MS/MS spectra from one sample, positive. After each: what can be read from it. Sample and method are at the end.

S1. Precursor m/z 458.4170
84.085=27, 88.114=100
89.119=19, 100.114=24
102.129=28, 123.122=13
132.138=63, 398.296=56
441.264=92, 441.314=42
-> By mass alone: 132.138 C7H18NO+, 102.129 C6H16N+. No formula scored well. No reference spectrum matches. tR 679 s.

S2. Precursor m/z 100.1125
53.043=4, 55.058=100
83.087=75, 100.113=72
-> Composition C6H14N+; not identified further. tR 680 s.

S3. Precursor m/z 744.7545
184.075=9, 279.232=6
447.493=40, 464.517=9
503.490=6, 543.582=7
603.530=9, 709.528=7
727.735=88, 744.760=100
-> Best ion formula, uncertain: C50H98NO2+. A better scan would help confirm this. (p = 0.63). tR 682 s.
Fragment ions: 279.232 C18H31O2+; 447.493 C32H63+; 727.735 C50H95O2+ (loss of NH3); 744.760 precursor
Structure candidates for C50H94O2 [M+NH4]+, most likely first: dotriacontyl (9Z,12Z,15Z)-octadeca-9,12,15-trienoate, CCC=CCC=CCC=CCCCCCCCC(=O)OCCCCCCCCCCCCCCCCCCCCCCCCCCCCCCCC, p=0.15; CCC=CCC=CCC=CCCCCCCCC(=O)OCCCCCCCCCCCCCCCCCCCCCCCCCCCCC(C)CC, p=0.04; CCC=CCC=CCC=CCCCCCCCC(=O)OCCCCCCCCCCCCCCCCCCCCCCCCCCCCCC(C)C, p=0.04; none of these, p=0.77

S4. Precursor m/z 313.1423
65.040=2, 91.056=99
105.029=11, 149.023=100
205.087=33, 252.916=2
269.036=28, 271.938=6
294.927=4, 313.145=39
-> [M+H]+ of C19H20O4; probably Benzyl butyl phthalate, CCCCOC(=O)c1ccccc1C(=O)OCc1ccccc1 or a near isomer. Class: Benzene and substituted derivatives. (p = 0.80). tR 687 s.
Fragment ions: 91.056 C7H7+; 149.023 C8H5O3+ (loss of C11H16O); 205.087 C12H13O3+ (loss of C7H8O); 313.145 precursor
Structure candidates for C19H20O4 [M+H]+, most likely first: Benzyl butyl phthalate, CCCCOC(=O)c1ccccc1C(=O)OCc1ccccc1, p=0.44; none of these, p=0.56

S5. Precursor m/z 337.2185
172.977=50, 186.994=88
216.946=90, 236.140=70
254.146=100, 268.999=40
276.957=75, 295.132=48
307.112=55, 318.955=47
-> No formula scored well. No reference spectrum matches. tR 720 s.

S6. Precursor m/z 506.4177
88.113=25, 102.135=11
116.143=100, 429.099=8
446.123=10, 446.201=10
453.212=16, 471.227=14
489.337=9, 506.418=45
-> By mass alone: 116.143 C7H18N+, 88.113 C5H14N+. No formula scored well. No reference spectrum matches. tR 735 s.

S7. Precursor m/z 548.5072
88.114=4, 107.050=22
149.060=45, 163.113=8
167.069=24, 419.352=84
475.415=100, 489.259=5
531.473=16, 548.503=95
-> [M+NH4]+ of C35H62O3; probably Irganox 1076, CCCCCCCCCCCCCCCCCCOC(=O)CCc1cc(C(C)(C)C)c(O)c(C(C)(C)C)c1 or a near isomer. Class: Fatty Acyls. (p = 0.90). tR 744 s.
Fragment ions: 107.050 C7H7O+; 149.060 C9H9O2+; 163.113 C11H15O+; 419.352 C27H47O3+ (loss of C8H19N); 475.415 C31H55O3+ (loss of C4H11N); 548.503 precursor
Structure candidates for C35H62O3 [M+NH4]+, most likely first: Irganox 1076, CCCCCCCCCCCCCCCCCCOC(=O)CCc1cc(C(C)(C)C)c(O)c(C(C)(C)C)c1, p=0.41; none of these, p=0.59

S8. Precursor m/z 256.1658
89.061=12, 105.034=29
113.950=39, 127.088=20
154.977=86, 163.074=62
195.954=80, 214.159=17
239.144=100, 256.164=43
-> Best ion formula, uncertain: C12H22N3O3+. A better scan would help confirm this. Much of the strong signal is not assigned to this ion. tR 770 s.

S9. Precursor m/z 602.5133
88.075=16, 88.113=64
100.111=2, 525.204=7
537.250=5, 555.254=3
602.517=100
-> By mass alone: 88.113 C5H14N+, 88.075 C4H10NO+. Candidate ion formulas, none certain: C38H68NO4+ (score 0.42, explains 60%). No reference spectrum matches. tR 793 s.

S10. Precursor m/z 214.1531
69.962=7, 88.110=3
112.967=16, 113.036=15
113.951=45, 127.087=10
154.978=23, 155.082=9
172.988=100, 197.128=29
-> Losses from the precursor: NH3 to 197.128. No formula scored well. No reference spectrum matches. tR 824 s.

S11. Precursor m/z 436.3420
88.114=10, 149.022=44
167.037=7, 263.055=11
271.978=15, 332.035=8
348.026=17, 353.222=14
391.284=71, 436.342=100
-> Composition C26H46NO4+; not identified further. A better scan would help confirm this. tR 833 s.

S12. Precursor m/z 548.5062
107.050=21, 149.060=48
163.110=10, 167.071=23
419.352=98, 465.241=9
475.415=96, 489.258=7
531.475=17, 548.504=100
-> [M+NH4]+ of C35H62O3; probably Irganox 1076, CCCCCCCCCCCCCCCCCCOC(=O)CCc1cc(C(C)(C)C)c(O)c(C(C)(C)C)c1 or a near isomer. Class: Fatty Acyls. (p = 0.90). tR 841 s.
Fragment ions: 107.050 C7H7O+; 149.060 C9H9O2+; 167.071 C9H11O3+; 419.352 C27H47O3+ (loss of C8H19N); 475.415 C31H55O3+ (loss of C4H11N); 548.504 precursor
Structure candidates for C35H62O3 [M+NH4]+, most likely first: Irganox 1076, CCCCCCCCCCCCCCCCCCOC(=O)CCc1cc(C(C)(C)C)c(O)c(C(C)(C)C)c1, p=0.41; none of these, p=0.59

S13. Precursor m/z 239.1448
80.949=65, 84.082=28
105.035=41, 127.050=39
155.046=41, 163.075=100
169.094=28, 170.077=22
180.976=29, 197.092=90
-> No formula scored well. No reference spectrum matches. tR 943 s.

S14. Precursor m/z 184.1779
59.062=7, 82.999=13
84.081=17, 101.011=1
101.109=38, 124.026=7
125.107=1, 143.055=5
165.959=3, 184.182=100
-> Best ion formula, uncertain: C10H22N3+. tR 1042 s.

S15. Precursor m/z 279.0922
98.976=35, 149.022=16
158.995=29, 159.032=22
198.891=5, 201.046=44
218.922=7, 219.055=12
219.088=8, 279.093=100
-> Likely metal adduct ion. (p = 0.56). tR 1074 s.

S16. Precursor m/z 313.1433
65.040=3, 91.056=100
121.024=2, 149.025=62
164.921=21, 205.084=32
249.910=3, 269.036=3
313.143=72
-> Composition C19H21O4+; not identified further. A better scan would help confirm this. Much of the strong signal is not assigned to this ion. tR 1075 s.

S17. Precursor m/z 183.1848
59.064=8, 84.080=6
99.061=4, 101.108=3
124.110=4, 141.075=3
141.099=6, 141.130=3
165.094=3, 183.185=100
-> Best ion formula, uncertain: C11H23N2+. A better scan would help confirm this. tR 1076 s.

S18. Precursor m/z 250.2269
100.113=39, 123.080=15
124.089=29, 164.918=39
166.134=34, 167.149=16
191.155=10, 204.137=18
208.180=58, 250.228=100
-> Losses from the precursor: C3H6 to 208.180. By mass alone: 100.113 C6H14N+. No formula scored well. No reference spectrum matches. tR 1077 s.

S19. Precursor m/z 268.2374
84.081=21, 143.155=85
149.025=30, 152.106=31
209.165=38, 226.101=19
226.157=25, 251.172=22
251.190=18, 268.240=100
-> Losses from the precursor: C3H9N to 209.165. By mass alone: 143.155 C8H19N2+, 84.081 C5H10N+. No formula scored well. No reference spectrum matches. tR 1078 s.

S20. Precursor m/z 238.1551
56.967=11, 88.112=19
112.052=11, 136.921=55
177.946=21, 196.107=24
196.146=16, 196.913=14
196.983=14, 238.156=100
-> Best ion formula, uncertain: C12H20N3O2+. This ion alone may not settle the call. tR 1080 s.

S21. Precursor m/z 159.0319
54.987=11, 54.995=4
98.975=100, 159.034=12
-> Likely inorganic or metal-containing ion. (p = 0.80). tR 1084 s.

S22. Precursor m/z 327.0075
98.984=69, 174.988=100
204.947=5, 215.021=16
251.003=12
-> Composition C9H19Cl3O4P+; not identified further. A better scan would help confirm this. tR 1085 s.

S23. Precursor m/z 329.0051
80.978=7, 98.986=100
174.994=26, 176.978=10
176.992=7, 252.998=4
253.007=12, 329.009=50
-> No formula scored well. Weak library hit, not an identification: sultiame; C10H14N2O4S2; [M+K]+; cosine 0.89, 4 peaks. tR 1085 s.

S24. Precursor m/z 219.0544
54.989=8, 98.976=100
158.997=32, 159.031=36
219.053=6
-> Likely metal adduct ion. (p = 0.60). tR 1090 s.

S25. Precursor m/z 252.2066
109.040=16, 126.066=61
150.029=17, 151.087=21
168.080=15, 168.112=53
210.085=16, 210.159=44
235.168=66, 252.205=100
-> Losses from the precursor: C3H6 to 210.159. By mass alone: 126.066 C5H8N3O+. No formula scored well. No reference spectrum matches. tR 1091 s.

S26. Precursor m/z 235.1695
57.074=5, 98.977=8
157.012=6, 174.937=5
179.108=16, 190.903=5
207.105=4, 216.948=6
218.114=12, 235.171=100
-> Likely formula C15H22O2 ([M+H]+, ion C15H23O2+). tR 1093 s.

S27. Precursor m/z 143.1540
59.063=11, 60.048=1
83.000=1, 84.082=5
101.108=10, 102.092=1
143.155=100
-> Likely formula C8H18N2 ([M+H]+, ion C8H19N2+). tR 1095 s.

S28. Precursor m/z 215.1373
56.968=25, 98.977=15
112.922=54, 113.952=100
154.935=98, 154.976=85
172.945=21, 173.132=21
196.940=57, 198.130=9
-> Best ion formula, uncertain: C10H19N2O3+. Much of the strong signal is not assigned to this ion. tR 1097 s.

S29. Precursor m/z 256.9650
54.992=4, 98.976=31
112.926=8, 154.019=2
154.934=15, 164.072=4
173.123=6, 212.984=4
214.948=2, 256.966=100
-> Likely inorganic or metal-containing ion. (p = 0.80). tR 1098 s.

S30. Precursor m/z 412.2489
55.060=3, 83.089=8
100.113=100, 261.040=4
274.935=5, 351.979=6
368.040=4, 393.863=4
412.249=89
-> By mass alone: 100.113 C6H14N+. Candidate ion formulas, none certain: C25H34NO4+ (score 0.15, explains 36%). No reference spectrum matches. tR 1101 s.

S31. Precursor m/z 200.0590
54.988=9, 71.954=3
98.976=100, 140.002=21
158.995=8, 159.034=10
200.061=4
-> Likely calcium adduct ion: CaC7H14NO3+. (p = 0.58). tR 1102 s.

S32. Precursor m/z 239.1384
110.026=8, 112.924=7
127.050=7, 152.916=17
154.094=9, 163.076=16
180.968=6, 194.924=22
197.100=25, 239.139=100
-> By mass alone: 127.050 C5H7N2O2+. No formula scored well. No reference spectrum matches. tR 1103 s.

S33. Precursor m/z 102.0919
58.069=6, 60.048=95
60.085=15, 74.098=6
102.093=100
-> Best ion formula, uncertain: C5H12NO+. tR 1104 s.

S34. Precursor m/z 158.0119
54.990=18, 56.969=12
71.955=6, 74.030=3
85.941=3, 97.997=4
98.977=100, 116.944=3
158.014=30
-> Likely inorganic or metal-containing ion. (p = 0.80). tR 1105 s.

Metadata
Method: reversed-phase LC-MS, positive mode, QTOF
Run type: pooled QC
Project: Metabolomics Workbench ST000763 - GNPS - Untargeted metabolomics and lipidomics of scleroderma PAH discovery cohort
